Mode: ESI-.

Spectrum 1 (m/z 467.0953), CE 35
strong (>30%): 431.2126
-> Best ion formula, uncertain: C18H24ClO12-. This ion alone may not settle the call. Much of the strong signal is not assigned to this ion. Retention 1786 s.

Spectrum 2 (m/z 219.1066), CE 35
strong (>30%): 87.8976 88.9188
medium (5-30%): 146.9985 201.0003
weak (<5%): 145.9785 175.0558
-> Ion formula C9H16NO5-; adduct and structure open. What was isolated is the M+1 isotope of that ion. Retention 1793 s.

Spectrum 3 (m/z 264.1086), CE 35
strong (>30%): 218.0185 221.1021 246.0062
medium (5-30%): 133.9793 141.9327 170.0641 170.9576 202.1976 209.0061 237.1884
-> Best ion formula, uncertain: C10H18NO7-. This ion alone may not settle the call. Much of the strong signal is not assigned to this ion. Retention 1795 s.

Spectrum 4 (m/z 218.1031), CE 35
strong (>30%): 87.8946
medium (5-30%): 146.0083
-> Ion formula C9H16NO5-; adduct and structure open. This scan alone may not settle the call. Much of the strong signal is not assigned to this ion. Retention 1799 s.

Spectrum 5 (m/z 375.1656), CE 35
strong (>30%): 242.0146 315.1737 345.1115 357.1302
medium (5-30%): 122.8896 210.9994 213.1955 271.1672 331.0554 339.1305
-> Best ion formula, uncertain: C17H27O9-. This scan alone may not settle the call. Much of the strong signal is not assigned to this ion. Retention 1801 s.

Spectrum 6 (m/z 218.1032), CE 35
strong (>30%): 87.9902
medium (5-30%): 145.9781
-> Best ion formula, uncertain: C9H16NO5-. Much of the strong signal is not assigned to this ion. Retention 1802 s.

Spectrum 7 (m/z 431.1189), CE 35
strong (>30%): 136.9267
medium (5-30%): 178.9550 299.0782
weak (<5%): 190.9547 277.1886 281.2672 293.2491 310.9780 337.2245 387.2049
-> Ion formula C18H23O12-; adduct and structure open. This scan alone may not settle the call. Much of the strong signal is not assigned to this ion. Retention 1807 s.

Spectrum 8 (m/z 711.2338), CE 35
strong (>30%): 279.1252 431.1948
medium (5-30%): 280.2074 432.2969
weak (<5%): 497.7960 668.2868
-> Formula candidates: C23H44N4O19P- 0.83. Under C23H44N4O19P-: fragment formulas: 432.2969 C22H42NO7-, 280.2074 C20H26N-, 279.1252 C16H15N4O-. Retention 1807 s.

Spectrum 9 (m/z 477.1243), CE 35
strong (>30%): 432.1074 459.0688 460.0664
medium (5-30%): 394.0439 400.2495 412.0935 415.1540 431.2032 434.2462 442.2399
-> Best ion formula, uncertain: C19H25O14-. This ion alone may not settle the call. Much of the strong signal is not assigned to this ion. Retention 1812 s.

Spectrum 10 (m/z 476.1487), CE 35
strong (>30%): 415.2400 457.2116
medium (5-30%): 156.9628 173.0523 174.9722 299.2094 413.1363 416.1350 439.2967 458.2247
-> Best ion formula, uncertain: C20H27O13-. What was isolated is the M+1 isotope of that ion. Retention 1814 s.

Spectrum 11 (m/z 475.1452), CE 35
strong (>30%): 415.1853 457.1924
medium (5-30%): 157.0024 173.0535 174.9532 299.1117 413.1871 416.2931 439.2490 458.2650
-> Ion formula C20H27O13-; adduct and structure open. This scan alone may not settle the call. Much of the strong signal is not assigned to this ion. Retention 1817 s.

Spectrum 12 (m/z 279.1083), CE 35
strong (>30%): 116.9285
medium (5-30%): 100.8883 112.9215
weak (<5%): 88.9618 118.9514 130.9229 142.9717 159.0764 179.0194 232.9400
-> Ion formula C11H19O8-; adduct and structure open. This scan alone may not settle the call. Much of the strong signal is not assigned to this ion. Retention 1819 s.

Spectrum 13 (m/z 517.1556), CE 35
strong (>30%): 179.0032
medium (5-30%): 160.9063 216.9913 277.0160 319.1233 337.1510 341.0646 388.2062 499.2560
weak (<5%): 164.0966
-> Best ion formula, uncertain: C22H29O14-. This scan alone may not settle the call. The spectrum may be mixed. Retention 1821 s.

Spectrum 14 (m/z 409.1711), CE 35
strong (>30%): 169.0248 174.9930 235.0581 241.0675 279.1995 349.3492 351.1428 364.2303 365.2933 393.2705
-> Best ion formula, uncertain: C17H29O11-. This scan alone may not settle the call. Much of the strong signal is not assigned to this ion. Retention 1824 s.

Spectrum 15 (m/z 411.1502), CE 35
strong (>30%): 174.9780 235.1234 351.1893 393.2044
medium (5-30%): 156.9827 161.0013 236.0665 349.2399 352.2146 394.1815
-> Ion formula C16H27O12-; adduct and structure open. This scan alone may not settle the call. Much of the strong signal is not assigned to this ion. Retention 1829 s.

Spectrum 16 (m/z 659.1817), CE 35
strong (>30%): 329.1342 [C26H17-]
medium (5-30%): 497.2034 [C24H33O11-]
weak (<5%): 335.2671
-> Best ion formula, uncertain: C28H35O18-. Retention 1831 s.

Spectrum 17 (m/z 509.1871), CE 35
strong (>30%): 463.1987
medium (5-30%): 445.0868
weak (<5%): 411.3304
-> Formula candidates: C29H28F3N2OS- 0.38. Retention 1846 s.

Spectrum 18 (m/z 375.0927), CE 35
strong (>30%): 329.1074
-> Best ion formula, uncertain: C15H19O11-. This ion alone may not settle the call. Much of the strong signal is not assigned to this ion. Retention 1854 s.

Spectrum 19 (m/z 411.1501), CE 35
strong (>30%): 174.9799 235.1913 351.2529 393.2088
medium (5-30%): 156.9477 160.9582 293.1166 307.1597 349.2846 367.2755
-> Ion formula C16H27O12-; adduct and structure open. This scan alone may not settle the call. Much of the strong signal is not assigned to this ion. Retention 1857 s.

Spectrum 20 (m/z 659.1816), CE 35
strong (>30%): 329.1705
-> Best ion formula, uncertain: C28H35O18-. This scan alone may not settle the call. Much of the strong signal is not assigned to this ion. Retention 1861 s.

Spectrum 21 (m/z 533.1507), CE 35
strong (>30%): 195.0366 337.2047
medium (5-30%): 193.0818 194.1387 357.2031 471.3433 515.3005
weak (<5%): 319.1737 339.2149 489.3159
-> Ion formula C22H29O15-; adduct and structure open. This scan alone may not settle the call. Retention 1867 s.

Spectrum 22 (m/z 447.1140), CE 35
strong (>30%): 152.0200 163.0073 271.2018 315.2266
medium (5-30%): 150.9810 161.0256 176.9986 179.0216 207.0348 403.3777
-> Ion formula C18H23O13-; adduct and structure open. This scan alone may not settle the call. Much of the strong signal is not assigned to this ion. Retention 1871 s.

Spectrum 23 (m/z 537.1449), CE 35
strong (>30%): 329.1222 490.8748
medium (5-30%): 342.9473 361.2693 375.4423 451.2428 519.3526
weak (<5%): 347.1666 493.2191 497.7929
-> Best ion formula, uncertain: C21H29O16-. This scan alone may not settle the call. Much of the strong signal is not assigned to this ion. Retention 1879 s.

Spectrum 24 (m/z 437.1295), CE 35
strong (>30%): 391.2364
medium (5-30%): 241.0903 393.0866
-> Best ion formula, uncertain: C17H25O13-. This scan alone may not settle the call. Much of the strong signal is not assigned to this ion. Retention 1882 s.

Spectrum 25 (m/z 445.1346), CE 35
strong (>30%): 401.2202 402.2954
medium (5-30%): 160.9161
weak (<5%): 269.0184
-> Best ion formula, uncertain: C19H25O12-. This scan alone may not settle the call. Much of the strong signal is not assigned to this ion. Retention 1887 s.

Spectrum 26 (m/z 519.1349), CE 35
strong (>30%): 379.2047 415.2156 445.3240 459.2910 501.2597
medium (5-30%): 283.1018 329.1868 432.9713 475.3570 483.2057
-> Best ion formula, uncertain: C21H27O15-. This ion alone may not settle the call. Much of the strong signal is not assigned to this ion. The spectrum may be mixed. Retention 1892 s.

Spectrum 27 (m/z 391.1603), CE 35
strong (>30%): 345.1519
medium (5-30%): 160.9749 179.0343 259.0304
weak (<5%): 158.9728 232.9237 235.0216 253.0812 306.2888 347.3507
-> Best ion formula, uncertain: C17H27O10-. Retention 1898 s.

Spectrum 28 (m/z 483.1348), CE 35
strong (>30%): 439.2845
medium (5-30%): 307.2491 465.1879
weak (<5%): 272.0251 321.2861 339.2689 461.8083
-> Best ion formula, uncertain: C18H27O15-. This ion alone may not settle the call. Much of the strong signal is not assigned to this ion. Retention 1899 s.

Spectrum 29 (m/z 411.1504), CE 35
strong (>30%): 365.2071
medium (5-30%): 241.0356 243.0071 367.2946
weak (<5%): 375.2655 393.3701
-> Best ion formula, uncertain: C16H27O12-. This scan alone may not settle the call. Much of the strong signal is not assigned to this ion. Retention 1904 s.

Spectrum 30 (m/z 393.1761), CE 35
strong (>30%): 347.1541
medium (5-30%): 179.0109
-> Best ion formula, uncertain: C17H29O10-. This scan alone may not settle the call. Much of the strong signal is not assigned to this ion. Retention 1906 s.

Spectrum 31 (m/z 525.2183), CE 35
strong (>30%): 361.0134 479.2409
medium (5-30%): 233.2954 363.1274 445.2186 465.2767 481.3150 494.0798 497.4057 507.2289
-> Best ion formula, uncertain: C22H37O14-. This scan alone may not settle the call. Much of the strong signal is not assigned to this ion. Retention 1915 s.

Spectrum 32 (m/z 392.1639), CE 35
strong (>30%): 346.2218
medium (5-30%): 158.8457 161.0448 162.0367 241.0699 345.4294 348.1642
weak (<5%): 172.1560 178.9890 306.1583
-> Best ion formula, uncertain: C17H27O10-. What was isolated is the M+1 isotope of that ion. Retention 1918 s.

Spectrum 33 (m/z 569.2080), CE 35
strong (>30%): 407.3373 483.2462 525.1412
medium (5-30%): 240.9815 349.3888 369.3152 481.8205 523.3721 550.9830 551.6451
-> Best ion formula, uncertain: C23H37O16-. Much of the strong signal is not assigned to this ion. Retention 1920 s.

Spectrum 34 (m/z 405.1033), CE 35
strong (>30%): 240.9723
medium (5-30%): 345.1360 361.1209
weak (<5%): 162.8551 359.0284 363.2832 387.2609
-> Formula candidates: C12H27N2O7P2S- 0.15. Retention 1925 s.

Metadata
Listed for the study as a whole: Petroselinum crispum, blank sample
Mass spectrometer: LTQ-FT (Thermo Fisher Scientific)
This injection: organism: Petroselinum crispum; cultivar: Paramount; treatment: cultivation shelf grown
Dataset: LC-MS analysis of parsley
Accession: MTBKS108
